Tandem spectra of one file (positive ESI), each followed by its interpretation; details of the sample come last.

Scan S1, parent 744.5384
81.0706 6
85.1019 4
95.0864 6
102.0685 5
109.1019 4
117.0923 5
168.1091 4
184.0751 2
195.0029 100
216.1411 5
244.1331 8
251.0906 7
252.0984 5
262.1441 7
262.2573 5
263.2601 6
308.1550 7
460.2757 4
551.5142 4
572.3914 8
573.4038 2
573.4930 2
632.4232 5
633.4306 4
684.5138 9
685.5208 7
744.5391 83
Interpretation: Fragments with one fitting formula: 95.0864 C7H11+, 81.0706 C6H9+. No formula scored well. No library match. Elutes at 403 s.

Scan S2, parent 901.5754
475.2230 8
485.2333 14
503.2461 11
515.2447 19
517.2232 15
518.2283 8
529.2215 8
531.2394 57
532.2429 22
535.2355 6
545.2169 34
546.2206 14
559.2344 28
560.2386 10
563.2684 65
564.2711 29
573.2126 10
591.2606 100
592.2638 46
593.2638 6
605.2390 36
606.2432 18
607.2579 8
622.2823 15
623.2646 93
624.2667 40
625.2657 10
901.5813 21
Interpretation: No formula scored well. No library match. Elutes at 399 s.

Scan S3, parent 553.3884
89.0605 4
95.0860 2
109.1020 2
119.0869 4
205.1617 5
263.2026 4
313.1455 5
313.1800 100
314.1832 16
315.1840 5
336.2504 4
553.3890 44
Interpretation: Ion formula probably C30H58NaO5S+. Elutes at 401 s.
Peak assignments: m/z 553.3890 precursor; m/z 313.1800 C15H30NaO3S+; m/z 313.1455 C14H26NaO4S+; m/z 263.2026 C14H31O2S+; m/z 205.1617 C11H25OS+
Possible structures for C30H58O5S [M+Na]+ (probability): 37% Didodecyl 3,3'-sulphinylbispropionate, CCCCCCCCCCCCOC(=O)CC[S+]([O-])CCC(=O)OCCCCCCCCCCCC; 63% other

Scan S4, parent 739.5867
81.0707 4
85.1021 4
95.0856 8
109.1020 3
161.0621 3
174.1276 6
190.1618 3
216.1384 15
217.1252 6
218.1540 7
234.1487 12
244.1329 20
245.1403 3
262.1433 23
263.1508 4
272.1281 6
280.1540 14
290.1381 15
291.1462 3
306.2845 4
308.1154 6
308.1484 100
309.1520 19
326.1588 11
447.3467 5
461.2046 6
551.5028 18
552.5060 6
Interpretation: Fragments with one fitting formula: 174.1276 C12H16N+, 95.0856 C7H11+. No formula scored well. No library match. Elutes at 403 s.

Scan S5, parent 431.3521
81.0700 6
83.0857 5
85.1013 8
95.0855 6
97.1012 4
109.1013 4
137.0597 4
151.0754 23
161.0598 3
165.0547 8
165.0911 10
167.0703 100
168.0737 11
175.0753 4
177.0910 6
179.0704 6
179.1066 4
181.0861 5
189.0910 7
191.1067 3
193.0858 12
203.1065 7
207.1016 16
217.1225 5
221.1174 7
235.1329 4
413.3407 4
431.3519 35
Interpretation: C28H47O3+; most likely C28H46O3 as [M+H]+. No structure assigned. Elutes at 399 s.
Peak assignments: m/z 431.3519 precursor; m/z 413.3407 C28H45O2+ (loss of H2O); m/z 235.1329 C14H19O3+; m/z 221.1174 C13H17O3+; m/z 217.1225 C14H17O2+; m/z 207.1016 C12H15O3+; m/z 203.1065 C13H15O2+; m/z 193.0858 C11H13O3+; m/z 189.0910 C12H13O2+; m/z 181.0861 C10H13O3+; m/z 179.0704 C10H11O3+; m/z 177.0910 C11H13O2+; m/z 167.0703 C9H11O3+; m/z 165.0911 C10H13O2+; m/z 165.0547 C9H9O3+; m/z 151.0754 C9H11O2+; m/z 137.0597 C8H9O2+; m/z 97.1012 C7H13+; m/z 95.0855 C7H11+; m/z 85.1013 C6H13+; m/z 83.0857 C6H11+; m/z 81.0700 C6H9+
Possible structures for C28H46O3 [M+H]+ (probability): 25% CC(=CCC1=C(O)C(C)=C(C)C(=O)C1=O)CCCC(C)CCCC(C)CCCC(C)C; 19% CC1=C(C)C2=C(CCC(C)(CCCC(C)CCCC(C)CCCC(C)C)O2)C(=O)C1=O; 3% 2-hexadecyl-2,7,8-trimethyl-3,4-dihydrochromene-5,6-dione, CCCCCCCCCCCCCCCCC1(C)CCC2=C(O1)C(C)=C(C)C(=O)C2=O; 53% other

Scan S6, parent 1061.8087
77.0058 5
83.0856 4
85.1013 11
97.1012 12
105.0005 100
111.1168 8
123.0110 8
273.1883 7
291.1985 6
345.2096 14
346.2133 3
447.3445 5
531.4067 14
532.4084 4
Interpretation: Ion formula probably C60H117O10S2+. Elutes at 397 s.
Peak assignments: m/z 447.3445 C28H47O4+; m/z 345.2096 C18H33O4S+; m/z 291.1985 C15H31O3S+; m/z 273.1883 C15H29O2S+; m/z 123.0110 C3H7O3S+; m/z 111.1168 C8H15+; m/z 105.0005 C3H5O2S+; m/z 97.1012 C7H13+; m/z 85.1013 C6H13+; m/z 83.0856 C6H11+; m/z 77.0058 C2H5OS+
Possible structures for C30H58O5S [2M+H]+ (probability): 30% Didodecyl 3,3'-sulphinylbispropionate, CCCCCCCCCCCCOC(=O)CC[S+]([O-])CCC(=O)OCCCCCCCCCCCC; 70% other

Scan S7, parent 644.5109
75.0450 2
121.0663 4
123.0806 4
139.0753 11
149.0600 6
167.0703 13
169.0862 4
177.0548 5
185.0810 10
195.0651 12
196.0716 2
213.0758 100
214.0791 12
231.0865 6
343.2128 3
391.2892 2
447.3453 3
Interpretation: C36H70NO8+; most likely C36H66O8 as [M+NH4]+. No structure assigned. Elutes at 398 s.
Peak assignments: m/z 231.0865 C10H15O6+; m/z 213.0758 C10H13O5+; m/z 195.0651 C10H11O4+; m/z 185.0810 C9H13O4+; m/z 177.0548 C10H9O3+; m/z 167.0703 C9H11O3+; m/z 149.0600 C9H9O2+; m/z 139.0753 C8H11O2+; m/z 123.0806 C8H11O+

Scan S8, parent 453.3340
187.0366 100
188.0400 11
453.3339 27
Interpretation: Ion formula probably C28H46NaO3+. Elutes at 399 s.
Peak assignments: m/z 453.3339 precursor; m/z 187.0366 C9H8NaO3+
Possible structures for C28H46O3 [M+Na]+ (probability): 11% Cc1c(O)cc2c(c1C=O)OC(C)(CCCC(C)CCCC(C)CCCC(C)C)CC2; 10% Cc1cc(O)c(C=O)c2c1OC(C)(CCCC(C)CCCC(C)CCCC(C)C)CC2; 6% CC(=O)c1c(O)ccc2c1OC(C)(CCCC(C)CCCC(C)CCCC(C)C)CC2; 4% CC(=O)c1cc2c(cc1O)OC(C)(CCCC(C)CCCC(C)CCCC(C)C)CC2; 69% other

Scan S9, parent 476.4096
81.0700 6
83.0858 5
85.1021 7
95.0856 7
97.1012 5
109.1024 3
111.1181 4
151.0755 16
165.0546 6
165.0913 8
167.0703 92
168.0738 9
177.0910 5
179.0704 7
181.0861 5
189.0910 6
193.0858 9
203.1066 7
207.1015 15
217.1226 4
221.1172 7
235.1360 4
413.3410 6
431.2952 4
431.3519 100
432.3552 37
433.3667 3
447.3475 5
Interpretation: Losses from the precursor: C2H7N to 431.3519. Fragments with one fitting formula: 95.0856 C7H11+, 85.1021 C6H13+, 81.0700 C6H9+. No formula scored well. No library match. Elutes at 399 s.

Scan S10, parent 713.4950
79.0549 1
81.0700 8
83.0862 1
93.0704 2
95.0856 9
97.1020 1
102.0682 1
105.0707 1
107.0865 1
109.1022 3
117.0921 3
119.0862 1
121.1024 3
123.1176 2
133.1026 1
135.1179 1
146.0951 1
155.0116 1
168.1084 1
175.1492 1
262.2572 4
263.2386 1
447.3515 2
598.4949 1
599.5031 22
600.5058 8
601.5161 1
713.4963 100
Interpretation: Fragments with one fitting formula: 123.1176 C9H15+, 121.1024 C9H13+, 119.0862 C9H11+, 117.0921 C6H13O2+, 109.1022 C8H13+, 95.0856 C7H11+, 93.0704 C7H9+, 81.0700 C6H9+, 79.0549 C6H7+. No formula scored well. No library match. Elutes at 405 s.

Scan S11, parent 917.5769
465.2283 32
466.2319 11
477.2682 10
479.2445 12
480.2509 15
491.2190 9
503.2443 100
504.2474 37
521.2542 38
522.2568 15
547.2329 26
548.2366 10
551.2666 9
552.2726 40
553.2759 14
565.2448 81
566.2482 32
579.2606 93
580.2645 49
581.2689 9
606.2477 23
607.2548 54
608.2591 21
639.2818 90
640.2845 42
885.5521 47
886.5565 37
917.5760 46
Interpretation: Ion formula probably C56H77N4O7+. Elutes at 399 s.
Peak assignments: m/z 917.5760 precursor; m/z 886.5565 C55H74N4O6+•; m/z 885.5521 C55H73N4O6+ (loss of CH4O); m/z 639.2818 C36H39N4O7+; m/z 607.2548 C35H35N4O6+; m/z 606.2477 C37H36NO7+; m/z 580.2645 C34H36N4O5+•; m/z 579.2606 C34H35N4O5+; m/z 565.2448 C33H33N4O5+; m/z 551.2666 C33H35N4O4+; m/z 547.2329 C33H31N4O4+
Possible structures for C56H76N4O7 [M+H]+ (probability): 26% C=Cc1c(C)c2cc3nc(c4c5nc(cc6[nH]c(cc1[nH]2)c(C)c6CC)C(C)=C5C(=O)OC4(OC)C(=O)OC)C(CCC(=O)OCC=C(C)CCCC(C)CCCC(C)CCCC(C)C)C3C; 4% C=Cc1c2[nH]c(c1C)C=C1N=C(C(=C(O)C(=O)OC)C3=NC(=CC4=NC(=C2)C(C)=C4CC)C(C)=C3C(=O)OC)C(CCC(=O)OCC=C(C)CCCC(C)CCCC(C)CCCC(C)C)C1C; 70% other

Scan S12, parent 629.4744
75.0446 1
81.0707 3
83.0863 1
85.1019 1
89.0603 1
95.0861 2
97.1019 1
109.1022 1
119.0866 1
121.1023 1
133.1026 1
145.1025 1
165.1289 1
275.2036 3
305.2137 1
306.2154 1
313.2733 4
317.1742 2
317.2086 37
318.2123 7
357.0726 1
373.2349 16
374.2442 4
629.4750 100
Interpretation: Ion formula probably C37H66NaO6+. Elutes at 406 s.
Peak assignments: m/z 629.4750 precursor; m/z 374.2442 C21H35NaO4+•; m/z 373.2349 C21H34NaO4+; m/z 317.2086 C18H30NaO3+; m/z 313.2733 C19H37O3+; m/z 95.0861 C7H11+; m/z 81.0707 C6H9+

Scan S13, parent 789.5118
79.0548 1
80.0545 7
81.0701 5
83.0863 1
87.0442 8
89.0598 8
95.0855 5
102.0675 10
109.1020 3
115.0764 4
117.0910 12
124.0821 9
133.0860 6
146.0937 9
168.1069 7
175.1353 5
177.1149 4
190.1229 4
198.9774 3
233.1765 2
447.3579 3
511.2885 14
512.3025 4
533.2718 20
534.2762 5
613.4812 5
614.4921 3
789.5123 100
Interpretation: Losses from the precursor: C6H8O6 to 613.4812. Fragments with one fitting formula: 115.0764 C6H11O2+, 109.1020 C8H13+, 95.0855 C7H11+, 89.0598 C4H9O2+, 87.0442 C4H7O2+, 83.0863 C6H11+, 81.0701 C6H9+, 79.0548 C6H7+. Commonly read as 89.0598 (polyethylene glycol unit), though other structures fit. No formula scored well. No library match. Elutes at 397 s.

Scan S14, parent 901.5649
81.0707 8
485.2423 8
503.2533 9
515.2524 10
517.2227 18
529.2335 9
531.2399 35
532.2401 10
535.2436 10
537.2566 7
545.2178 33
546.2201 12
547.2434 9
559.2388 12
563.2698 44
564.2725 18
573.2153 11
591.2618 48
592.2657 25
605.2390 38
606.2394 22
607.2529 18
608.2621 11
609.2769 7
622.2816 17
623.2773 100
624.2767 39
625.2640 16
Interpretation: Fragments with one fitting formula: 81.0707 C6H9+. No formula scored well. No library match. Elutes at 405 s.

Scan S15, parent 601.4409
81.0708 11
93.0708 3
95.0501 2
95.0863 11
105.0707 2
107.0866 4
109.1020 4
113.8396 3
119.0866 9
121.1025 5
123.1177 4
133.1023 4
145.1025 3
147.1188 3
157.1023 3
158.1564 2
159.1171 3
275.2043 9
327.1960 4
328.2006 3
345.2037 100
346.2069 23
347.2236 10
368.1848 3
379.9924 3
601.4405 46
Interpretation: Fragments with one fitting formula: 119.0866 C9H11+, 95.0863 C7H11+, 81.0708 C6H9+. No formula scored well. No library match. Elutes at 402 s.

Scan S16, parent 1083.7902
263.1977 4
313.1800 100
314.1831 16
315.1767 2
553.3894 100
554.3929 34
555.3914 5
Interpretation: The ion is C60H116NaO10S2+. Another ion of the same compound would help confirm this. Some main peaks are unassigned, so the spectrum may be mixed. Elutes at 396 s.

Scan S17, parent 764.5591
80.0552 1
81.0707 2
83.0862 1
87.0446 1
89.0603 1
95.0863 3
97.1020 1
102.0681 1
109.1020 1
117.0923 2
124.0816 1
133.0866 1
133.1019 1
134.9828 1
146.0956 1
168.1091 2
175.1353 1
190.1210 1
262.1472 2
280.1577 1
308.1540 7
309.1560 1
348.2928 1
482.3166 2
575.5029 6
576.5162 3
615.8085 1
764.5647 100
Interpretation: Tentatively the lipid HexCer 36:2;O3 (C42H79NO9, [M+Na]+). This scan alone may not settle the call. Elutes at 404 s.
Peak assignments: m/z 764.5647 precursor; m/z 190.1210 C10H17NNaO+; m/z 175.1353 C12H17N+•; m/z 146.0956 C10H12N+; m/z 133.1019 C10H13+; m/z 109.1020 C8H13+; m/z 97.1020 C7H13+; m/z 95.0863 C7H11+; m/z 87.0446 C4H7O2+; m/z 83.0862 C6H11+; m/z 81.0707 C6H9+

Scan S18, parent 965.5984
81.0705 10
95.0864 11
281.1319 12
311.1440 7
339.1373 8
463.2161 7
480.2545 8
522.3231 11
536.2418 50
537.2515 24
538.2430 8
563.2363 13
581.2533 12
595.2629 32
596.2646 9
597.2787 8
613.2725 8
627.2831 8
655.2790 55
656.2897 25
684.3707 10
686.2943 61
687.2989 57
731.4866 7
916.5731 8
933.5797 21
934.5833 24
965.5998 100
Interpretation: Fragments with one fitting formula: 95.0864 C7H11+, 81.0705 C6H9+. No formula scored well. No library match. Elutes at 398 s.

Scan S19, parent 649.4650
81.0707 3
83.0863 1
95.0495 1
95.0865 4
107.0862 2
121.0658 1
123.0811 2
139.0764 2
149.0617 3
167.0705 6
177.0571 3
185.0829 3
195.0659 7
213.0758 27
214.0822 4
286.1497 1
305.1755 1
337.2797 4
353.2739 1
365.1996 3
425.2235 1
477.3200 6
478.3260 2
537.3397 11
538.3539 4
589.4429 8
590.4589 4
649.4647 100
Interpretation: C36H66NaO8+; most likely C36H66O8 as [M+Na]+. No structure assigned. Elutes at 398 s.
Peak assignments: m/z 649.4647 precursor; m/z 589.4429 C34H62NaO6+ (loss of C2H4O2); m/z 537.3397 C28H50NaO8+; m/z 477.3200 C26H46NaO6+; m/z 213.0758 C10H13O5+; m/z 195.0659 C10H11O4+; m/z 167.0705 C9H11O3+; m/z 139.0764 C8H11O2+; m/z 123.0811 C8H11O+; m/z 121.0658 C8H9O+; m/z 107.0862 C8H11+; m/z 95.0865 C7H11+; m/z 81.0707 C6H9+

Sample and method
Sample origin: Zea mays
Mass spectrometer: Q-Exactive
Study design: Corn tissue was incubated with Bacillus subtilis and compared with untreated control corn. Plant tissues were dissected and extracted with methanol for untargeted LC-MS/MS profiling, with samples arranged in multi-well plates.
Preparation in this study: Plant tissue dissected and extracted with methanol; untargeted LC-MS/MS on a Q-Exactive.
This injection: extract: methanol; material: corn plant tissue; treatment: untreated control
Title: Corn-Bacillus Interaction V
Accession: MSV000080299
